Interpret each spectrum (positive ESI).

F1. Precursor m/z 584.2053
• [566.194,167] <C21H36N5O9S2+>
• [454.143,269] <C20H28N3O5S2+>
• [437.151,137] <C16H29N4O6S2+>
• [379.110,106] <C9H23N4O10S+>
• [326.101,144]
• [325.100,1000]
• [231.043,333]
• [177.032,187]
• [149.073,144] <C5H13N2OS+>
• [147.058,379] <C5H11N2OS+>
Assignment: Ion formula probably C21H38N5O10S2+. Retention time: 1.8 min.

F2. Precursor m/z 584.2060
• [566.195,143]
• [454.141,279] <C15H28N5O7S2+>
• [437.151,147]
• [379.111,134]
• [326.102,120]
• [325.099,1000]
• [231.043,305]
• [177.032,190]
• [149.074,172] <C5H13N2OS+>
• [147.057,402] <C5H11N2OS+>
Assignment: Ion formula probably C21H38N5O10S2+. Retention time: 1.8 min.

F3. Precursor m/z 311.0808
• [311.081,119] <C12H15N4O4S+ (precursor)>
• [245.102,135] <C12H13N4O2+>
• [230.080,60]
• [218.020,57]
• [173.056,71]
• [156.076,1000] <C6H10N3O2+ (piece *Nc1cc(OC)nc(OC)n1)>
• [156.011,317] <C6H6NO2S+ (piece *S(=O)(=O)c1ccc(N)cc1)>
• [154.060,133] <C6H8N3O2+ (piece *Nc1cc(OC)nc(OC)n1)>
• [108.044,478] <C6H6NO+>
• [92.050,83] <C6H6N+ (piece *c1ccc(N)cc1)>
Assignment: Likely Sulfadimethoxine, COc1cc(NS(=O)(=O)c2ccc(N)cc2)nc(OC)n1 (C12H14N4O4S, [M+H]+). Class: Benzene and substituted derivatives. Retention time: 3.9 min.
Candidates for C12H14N4O4S [M+H]+, with the chance of each: Sulfadimethoxine, COc1cc(NS(=O)(=O)c2ccc(N)cc2)nc(OC)n1: 78%; sulphamoprine, COc1cc(OC)nc(NS(=O)(=O)c2ccc(N)cc2)n1: 9%; Sulfadoxine, COc1ncnc(NS(=O)(=O)c2ccc(N)cc2)c1OC: 5%; none of these: 8%

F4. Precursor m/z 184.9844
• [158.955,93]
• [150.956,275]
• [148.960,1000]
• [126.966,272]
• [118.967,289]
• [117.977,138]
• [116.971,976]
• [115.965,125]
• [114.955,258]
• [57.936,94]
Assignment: Likely inorganic or metal-containing ion. Retention time: 10.6 min.

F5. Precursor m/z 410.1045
• [259.073,77] <C10H15N2O4S+>
• [191.048,217]
• [174.020,42]
• [172.060,122] <C7H10NO4+>
• [144.067,42]
• [131.054,73]
• [130.049,1000] <C5H8NO3+>
• [120.081,102]
• [88.021,107] <C3H6NS+>
• [84.044,123] <C4H6NO+>
Assignment: Ion formula probably C14H24N3O7S2+. Retention time: 2.0 min.
Candidates for C14H23N3O7S2 [M+H]+, with the chance of each: CSCSCC(NC(=O)CCC(NC(C)=O)C(=O)O)C(=O)NCC(=O)O (in silico): 12%; none of these: 88%

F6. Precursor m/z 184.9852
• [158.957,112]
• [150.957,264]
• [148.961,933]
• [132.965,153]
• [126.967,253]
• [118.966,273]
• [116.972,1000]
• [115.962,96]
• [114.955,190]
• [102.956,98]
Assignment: Likely inorganic or metal-containing ion. Retention time: 10.6 min.

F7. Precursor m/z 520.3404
• [520.343,181] <C26H51NO7P+ (precursor)>
• [502.323,59]
• [485.309,44]
• [185.074,88]
• [184.073,1000] <C5H15NO4P+>
• [166.061,56] <C5H13NO3P+>
• [124.998,107] <C2H6O4P+>
• [104.108,102]
Assignment: Likely formula C26H50NO7P ([M+H]+, ion C26H51NO7P+). Class: Glycerophospholipids. Retention time: 6.3 min.

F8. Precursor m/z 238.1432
• [238.142,60] <C13H20NO3+ (precursor)>
• [179.125,98]
• [178.122,1000] <C11H16NO+>
• [150.127,72] <C10H16N+>
• [148.073,239]
• [136.112,252] <C9H14N+>
• [121.088,42]
• [119.086,57]
• [109.065,64] <C7H9O+>
• [108.079,39]
Assignment: Likely formula C13H19NO3 ([M+H]+, ion C13H20NO3+). Retention time: 4.9 min.

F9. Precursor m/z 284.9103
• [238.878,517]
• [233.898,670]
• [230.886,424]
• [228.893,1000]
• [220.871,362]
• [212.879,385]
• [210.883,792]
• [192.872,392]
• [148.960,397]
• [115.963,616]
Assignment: Likely inorganic or metal-containing ion. Retention time: 10.5 min.

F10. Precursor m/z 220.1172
• [202.109,178]
• [158.058,282]
• [142.086,240] <C7H12NO2+>
• [132.043,418] <C8H6NO+>
• [130.065,221] <C9H8N+>
• [124.075,1000] <C7H10NO+>
• [98.024,404]
• [96.082,190]
• [95.059,206]
• [90.055,328] <C3H8NO2+>
Assignment: Likely pantothenic acid, CC(C)(CO)C(O)C(=O)NCCC(=O)O (C9H17NO5, [M+H]+). Class: Organooxygen compounds. Retention time: 0.6 min.
Candidates for C9H17NO5 [M+H]+, with the chance of each: pantothenic acid, CC(C)(CO)C(O)C(=O)NCCC(=O)O: 80%; 3-[(3,5-dihydroxy-3-methylpentanoyl)amino]propanoic acid, CC(O)(CCO)CC(=O)NCCC(=O)O: 3%; none of these: 17%

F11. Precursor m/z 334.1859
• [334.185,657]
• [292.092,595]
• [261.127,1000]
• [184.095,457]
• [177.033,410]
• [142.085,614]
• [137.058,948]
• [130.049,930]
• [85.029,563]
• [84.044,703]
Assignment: Composition C15H28NO7+; not identified further. This scan alone may not settle the call. Retention time: 0.7 min.

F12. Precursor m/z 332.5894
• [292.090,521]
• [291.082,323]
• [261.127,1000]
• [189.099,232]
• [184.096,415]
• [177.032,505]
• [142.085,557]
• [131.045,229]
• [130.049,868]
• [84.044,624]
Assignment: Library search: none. No formula scored well. Low-mass fragments fit 130.049 C5H8NO3+, 84.044 C4H6NO+. Retention time: 0.7 min.

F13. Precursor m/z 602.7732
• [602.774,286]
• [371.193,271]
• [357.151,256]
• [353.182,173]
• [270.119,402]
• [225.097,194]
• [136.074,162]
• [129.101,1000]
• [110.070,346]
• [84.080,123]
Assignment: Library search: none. No formula scored well. Low-mass fragments fit 129.101 C6H13N2O+, 110.070 C5H8N3+, 84.080 C5H10N+. Retention time: 2.9 min.

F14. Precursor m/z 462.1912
• [387.160,98]
• [233.058,110]
• [231.043,206]
• [230.121,153]
• [179.046,151]
• [177.031,1000] <C5H9N2O3S+>
• [162.020,207]
• [155.106,84] <C9H15O2+>
• [131.044,143] <C4H7N2O3+>
• [130.049,323] <C5H8NO3+>
Assignment: Likely formula C19H31N3O8S ([M+H]+, ion C19H32N3O8S+). Class: Carboxylic acids and derivatives. Retention time: 3.6 min.

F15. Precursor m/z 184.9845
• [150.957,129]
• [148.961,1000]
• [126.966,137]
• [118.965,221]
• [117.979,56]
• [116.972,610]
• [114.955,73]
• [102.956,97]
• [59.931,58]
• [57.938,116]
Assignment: Likely inorganic or metal-containing ion. Retention time: 10.5 min.

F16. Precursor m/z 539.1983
• [378.150,103] <C14H24N3O9+>
• [377.142,430]
• [376.136,184]
• [375.128,1000] <C17H19N4O6+>
• [357.121,252] <C22H17N2O3+>
• [243.087,542] <C12H11N4O2+>
• [209.094,174]
• [197.124,77] <C5H17N4O4+>
• [181.097,99]
• [129.101,191] <C6H13N2O+>
Assignment: Ion formula probably C23H31N4O11+. Retention time: 2.8 min.
Candidates for C23H30N4O11 [M+H]+, with the chance of each: Cc1cc2nc3c(=O)[nH]c(=O)nc-3n(CC(O)C(O)C(O)COC3OC(CO)C(O)C(O)C3O)c2cc1C: 6%; Cc1cc2nc3c(=O)[nH]c(=O)nc-3n(CCC(O)C(O)C(O)OC3OC(CO)C(O)C(O)C3O)c2cc1C: 4%; none of these: 90%

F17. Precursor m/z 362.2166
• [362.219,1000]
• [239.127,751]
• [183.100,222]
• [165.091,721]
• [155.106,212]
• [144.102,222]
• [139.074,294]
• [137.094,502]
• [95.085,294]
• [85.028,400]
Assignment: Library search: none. No formula scored well. Low-mass fragments fit 155.106 C9H15O2+, 95.085 C7H11+, 85.028 C4H5O2+. Retention time: 2.5 min.

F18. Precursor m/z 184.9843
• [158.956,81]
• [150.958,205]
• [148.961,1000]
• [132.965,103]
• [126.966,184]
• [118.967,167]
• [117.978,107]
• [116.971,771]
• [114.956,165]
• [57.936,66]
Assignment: Likely inorganic or metal-containing ion. Retention time: 10.7 min.

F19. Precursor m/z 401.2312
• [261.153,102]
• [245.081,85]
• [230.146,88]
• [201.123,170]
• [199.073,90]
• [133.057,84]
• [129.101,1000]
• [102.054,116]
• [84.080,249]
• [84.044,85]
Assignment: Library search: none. No formula scored well. Low-mass fragments fit 102.054 C4H8NO2+, 84.080 C5H10N+, 84.044 C4H6NO+. Retention time: 2.7 min.

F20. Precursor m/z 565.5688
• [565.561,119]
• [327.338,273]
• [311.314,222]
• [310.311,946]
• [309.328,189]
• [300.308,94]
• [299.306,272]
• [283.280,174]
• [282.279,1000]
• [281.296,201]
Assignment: Ion formula probably C36H73N2O2+. The call may need more than this one scan. Retention time: 9.4 min.

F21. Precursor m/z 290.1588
• [290.158,566] <C13H24NO6+ (precursor)>
• [231.083,104]
• [213.076,315]
• [166.084,431]
• [144.099,317]
• [129.053,288] <C6H9O3+>
• [120.081,890] <C8H10N+>
• [111.043,872] <C6H7O2+>
• [101.058,249] <C5H9O2+>
• [85.028,1000] <C4H5O2+>
Assignment: Probably CAR 6:1;O2, C13H23NO6, as [M+H]+. This scan alone may not settle the call. Retention time: 0.5 min.

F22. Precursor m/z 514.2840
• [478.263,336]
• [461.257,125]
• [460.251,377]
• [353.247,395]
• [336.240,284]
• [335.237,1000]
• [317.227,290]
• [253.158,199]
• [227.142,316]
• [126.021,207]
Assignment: Likely 7-oxo-taurodeoxycholate, CC(CCC(=O)NCCS(=O)(=O)O)C1CCC2C3C(=O)CC4CC(O)CCC4(C)C3CC(O)C12C (C26H43NO7S, [M+H]+). Retention time: 4.1 min.

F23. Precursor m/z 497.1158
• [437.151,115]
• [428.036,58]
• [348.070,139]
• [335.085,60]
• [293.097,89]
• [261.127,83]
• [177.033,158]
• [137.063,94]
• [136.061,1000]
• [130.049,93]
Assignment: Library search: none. No formula scored well. Low-mass fragments fit 136.061 C5H6N5+, 130.049 C5H8NO3+. Retention time: 0.7 min.

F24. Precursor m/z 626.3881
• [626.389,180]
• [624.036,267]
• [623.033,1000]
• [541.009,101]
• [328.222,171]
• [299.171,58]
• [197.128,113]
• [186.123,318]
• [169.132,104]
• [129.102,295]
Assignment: Likely formula C29H51N7O8 ([M+H]+, ion C29H52N7O8+). Much of the strong signal is not assigned to this ion. Retention time: 3.1 min.

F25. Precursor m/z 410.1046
• [259.074,35]
• [191.048,176]
• [174.020,47] <C6H8NO3S+>
• [172.060,132] <C7H10NO4+>
• [131.052,48]
• [130.049,1000] <C5H8NO3+>
• [88.022,132] <C3H6NS+>
• [84.044,63] <C4H6NO+>
Assignment: Ion formula probably C14H24N3O7S2+. Retention time: 2.2 min.
Candidates for C14H23N3O7S2 [M+H]+, with the chance of each: CSCSCC(NC(=O)CCC(NC(C)=O)C(=O)O)C(=O)NCC(=O)O (in silico): 12%; none of these: 88%

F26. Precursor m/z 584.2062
• [566.194,148] <C21H36N5O9S2+>
• [454.145,267]
• [437.151,201] <C16H29N4O6S2+>
• [379.111,162] <C9H23N4O10S+>
• [326.102,195]
• [325.099,1000]
• [231.042,406]
• [177.031,215]
• [149.073,231] <C5H13N2OS+>
• [147.057,368]
Assignment: Ion formula probably C21H38N5O10S2+. Retention time: 1.4 min.

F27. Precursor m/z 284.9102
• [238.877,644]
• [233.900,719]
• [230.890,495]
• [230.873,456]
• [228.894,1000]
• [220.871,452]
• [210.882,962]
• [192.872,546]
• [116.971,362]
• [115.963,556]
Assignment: Likely inorganic or metal-containing ion. Retention time: 10.6 min.

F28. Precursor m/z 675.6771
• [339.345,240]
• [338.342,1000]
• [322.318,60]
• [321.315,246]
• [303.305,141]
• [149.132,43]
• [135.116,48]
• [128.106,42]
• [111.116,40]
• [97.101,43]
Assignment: Composition C44H87N2O2+; not identified further. Retention time: 9.2 min.

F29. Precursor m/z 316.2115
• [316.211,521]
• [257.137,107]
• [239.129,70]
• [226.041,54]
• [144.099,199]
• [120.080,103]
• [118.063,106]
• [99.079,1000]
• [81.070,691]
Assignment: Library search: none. No formula scored well. Losses from the precursor: C3H9N to 257.137. Retention time: 3.2 min.

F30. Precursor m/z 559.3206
• [559.320,1000] <C23H43N8O8+ (precursor)>
• [472.289,61]
• [359.206,46]
• [358.207,40] <C15H28N5O5+>
• [341.193,170]
• [324.165,56]
• [212.117,49] <C13H14N3+>
• [211.118,241] <C9H15N4O2+>
• [186.125,40]
• [185.091,91] <C8H13N2O3+>
Assignment: Likely formula C23H42N8O8 ([M+H]+, ion C23H43N8O8+). Retention time: 2.3 min.

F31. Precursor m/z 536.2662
• [536.267,189] <C26H43NNaO7S+ (precursor)>
• [520.253,122]
• [519.256,187]
• [518.254,422]
• [412.255,135] <C24H37NaO4+•>
• [411.250,269] <C24H36NaO4+>
• [410.269,70]
• [393.242,155]
• [148.004,1000] <C2H7NNaO3S+>
• [126.021,78] <C2H8NO3S+>
Assignment: Tentatively CC(CCC(=O)NCCS(=O)(=O)O)C1CCC2C3C(O)CC4CC(O)CCC4(C)C3CC(=O)C12C or a related isomer (C26H43NO7S, [M+Na]+). Retention time: 4.2 min.

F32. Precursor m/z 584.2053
• [566.193,203] <C21H36N5O9S2+>
• [454.142,310] <C20H28N3O5S2+>
• [437.149,136]
• [326.101,135]
• [325.100,1000] <C18H17N2O2S+>
• [254.062,141]
• [231.042,362]
• [177.032,221]
• [149.072,179]
• [147.057,432] <C5H11N2OS+>
Assignment: Ion formula probably C21H38N5O10S2+. Retention time: 1.5 min.

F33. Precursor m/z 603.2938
• [361.271,201] <C23H37O3+>
• [287.236,323] <C20H31O+>
• [269.226,306]
• [203.179,205] <C15H23+>
• [189.163,130] <C14H21+>
• [155.010,1000] <C3H8O5P+>
• [133.100,213] <C10H13+>
• [121.101,125] <C9H13+>
• [119.084,184] <C9H11+>
• [98.983,221] <H4O4P+>
Assignment: Ion formula probably C29H48O11P+. Retention time: 6.1 min.

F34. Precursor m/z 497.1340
• [275.069,346]
• [247.073,269]
• [229.064,112] <C17H9O+>
• [189.032,146]
• [179.048,165]
• [172.060,403] <C7H10NO4+>
• [170.026,89] <C7H8NO2S+>
• [162.021,118] <C5H8NO3S+>
• [148.038,708] <C8H6NO2+>
• [130.049,1000] <C5H8NO3+>
Assignment: Likely formula C20H24N4O9S ([M+H]+, ion C20H25N4O9S+). Retention time: 3.0 min.
Candidates for C20H24N4O9S [M+H]+, with the chance of each: CC(=O)NC(CCC(=O)NC(CSC(=O)c1ccccc1NC=O)C(=O)NCC(=O)O)C(=O)O (in silico): 10%; none of these: 90%

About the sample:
Organism: Mus musculus
MS platform: impact
Run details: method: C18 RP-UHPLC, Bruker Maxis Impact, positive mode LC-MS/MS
